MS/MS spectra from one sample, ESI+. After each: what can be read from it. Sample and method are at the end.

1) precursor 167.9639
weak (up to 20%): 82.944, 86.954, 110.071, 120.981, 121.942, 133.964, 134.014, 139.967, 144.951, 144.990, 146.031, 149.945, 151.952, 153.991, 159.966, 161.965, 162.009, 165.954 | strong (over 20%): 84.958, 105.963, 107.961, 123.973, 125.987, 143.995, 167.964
Reads as inorganic or metal-containing ion. This scan alone may not settle the call. RT 14.7 min.

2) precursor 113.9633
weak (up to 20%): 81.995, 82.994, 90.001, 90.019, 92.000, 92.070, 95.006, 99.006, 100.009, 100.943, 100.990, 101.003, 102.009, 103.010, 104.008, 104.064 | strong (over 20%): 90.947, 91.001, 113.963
Likely iron adduct ion: FeC2H4NO+. This scan alone may not settle the call. RT 14.7 min.

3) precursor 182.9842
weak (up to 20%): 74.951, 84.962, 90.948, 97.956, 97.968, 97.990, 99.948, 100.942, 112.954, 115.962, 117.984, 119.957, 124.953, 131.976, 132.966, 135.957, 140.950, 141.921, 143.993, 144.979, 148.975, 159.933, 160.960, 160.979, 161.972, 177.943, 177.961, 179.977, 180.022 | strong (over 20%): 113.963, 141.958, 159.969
Reads as inorganic or metal-containing ion. This scan alone may not settle the call. RT 14.7 min.

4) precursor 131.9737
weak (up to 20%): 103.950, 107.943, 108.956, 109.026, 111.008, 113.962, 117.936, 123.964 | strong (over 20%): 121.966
Reads as inorganic or metal-containing ion. RT 14.7 min.

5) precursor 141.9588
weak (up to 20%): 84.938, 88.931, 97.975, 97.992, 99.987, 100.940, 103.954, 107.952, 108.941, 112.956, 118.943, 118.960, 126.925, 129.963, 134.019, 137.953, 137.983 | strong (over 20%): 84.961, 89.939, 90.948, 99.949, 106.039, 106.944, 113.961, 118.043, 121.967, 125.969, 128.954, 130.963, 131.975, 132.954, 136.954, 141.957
Reads as inorganic or metal-containing ion. This scan alone may not settle the call. RT 14.8 min.

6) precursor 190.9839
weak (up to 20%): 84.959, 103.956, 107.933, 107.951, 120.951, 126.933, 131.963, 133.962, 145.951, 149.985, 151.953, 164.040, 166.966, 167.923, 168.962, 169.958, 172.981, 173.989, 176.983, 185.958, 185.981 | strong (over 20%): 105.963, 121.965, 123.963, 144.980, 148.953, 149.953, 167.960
Reads as inorganic or metal-containing ion. This scan alone may not settle the call. RT 14.8 min.

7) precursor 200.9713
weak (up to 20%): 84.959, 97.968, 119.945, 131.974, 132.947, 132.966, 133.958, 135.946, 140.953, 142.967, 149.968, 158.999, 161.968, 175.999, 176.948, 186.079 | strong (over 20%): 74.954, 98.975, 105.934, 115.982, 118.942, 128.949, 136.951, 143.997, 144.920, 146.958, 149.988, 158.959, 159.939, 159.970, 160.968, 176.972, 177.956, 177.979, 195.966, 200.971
Tentative composition C9H3ClNaO2+. This scan alone may not settle the call. Much of the strong signal is not assigned to this ion. RT 14.8 min.

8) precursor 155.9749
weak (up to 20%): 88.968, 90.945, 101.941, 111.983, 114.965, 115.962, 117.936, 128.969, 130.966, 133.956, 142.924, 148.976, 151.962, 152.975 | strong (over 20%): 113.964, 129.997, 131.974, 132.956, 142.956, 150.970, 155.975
Reads as inorganic or metal-containing ion. RT 14.9 min.

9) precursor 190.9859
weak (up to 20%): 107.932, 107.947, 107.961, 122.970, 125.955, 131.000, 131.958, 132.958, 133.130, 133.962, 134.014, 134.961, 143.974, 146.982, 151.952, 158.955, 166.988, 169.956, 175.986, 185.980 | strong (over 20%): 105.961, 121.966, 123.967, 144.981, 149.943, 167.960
Reads as inorganic or metal-containing ion. This scan alone may not settle the call. RT 14.9 min.

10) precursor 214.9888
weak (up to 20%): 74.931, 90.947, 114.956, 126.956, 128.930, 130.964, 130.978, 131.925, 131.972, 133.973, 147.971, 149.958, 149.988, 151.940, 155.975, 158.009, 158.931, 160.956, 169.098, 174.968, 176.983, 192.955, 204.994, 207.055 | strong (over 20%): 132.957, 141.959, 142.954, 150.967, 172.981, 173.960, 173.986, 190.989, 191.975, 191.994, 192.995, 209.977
Reads as inorganic or metal-containing ion. This scan alone may not settle the call. RT 14.9 min.

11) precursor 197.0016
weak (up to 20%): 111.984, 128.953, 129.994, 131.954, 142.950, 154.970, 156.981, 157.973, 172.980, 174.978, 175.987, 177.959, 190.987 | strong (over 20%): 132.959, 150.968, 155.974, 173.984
Reads as inorganic or metal-containing ion. RT 14.9 min.

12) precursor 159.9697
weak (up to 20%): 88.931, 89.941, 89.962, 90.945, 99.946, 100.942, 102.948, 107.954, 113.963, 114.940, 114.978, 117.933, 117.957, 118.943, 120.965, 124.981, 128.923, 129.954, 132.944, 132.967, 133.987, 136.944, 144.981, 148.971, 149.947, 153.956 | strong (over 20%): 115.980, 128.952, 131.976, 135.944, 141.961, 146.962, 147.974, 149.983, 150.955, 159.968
Reads as inorganic or metal-containing ion. RT 14.9 min.

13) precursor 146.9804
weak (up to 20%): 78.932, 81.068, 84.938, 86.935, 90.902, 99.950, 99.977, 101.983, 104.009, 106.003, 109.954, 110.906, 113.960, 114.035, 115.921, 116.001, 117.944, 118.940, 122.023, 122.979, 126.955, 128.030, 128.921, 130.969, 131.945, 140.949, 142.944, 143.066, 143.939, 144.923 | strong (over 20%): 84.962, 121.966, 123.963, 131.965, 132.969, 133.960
Reads as inorganic or metal-containing ion. This scan alone may not settle the call. RT 15.0 min.

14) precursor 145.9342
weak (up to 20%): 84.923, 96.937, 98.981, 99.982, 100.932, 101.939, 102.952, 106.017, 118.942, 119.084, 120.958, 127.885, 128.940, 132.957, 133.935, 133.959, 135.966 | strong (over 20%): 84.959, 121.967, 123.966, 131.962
Reads as inorganic or metal-containing ion. RT 15.0 min.

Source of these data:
Species: Citrus sinensis
MS platform: maXis 4G
Preparation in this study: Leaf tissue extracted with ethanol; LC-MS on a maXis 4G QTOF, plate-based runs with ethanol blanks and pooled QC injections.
Material: leaf
Extract: ethanol
Strain: Valencia orange
Study: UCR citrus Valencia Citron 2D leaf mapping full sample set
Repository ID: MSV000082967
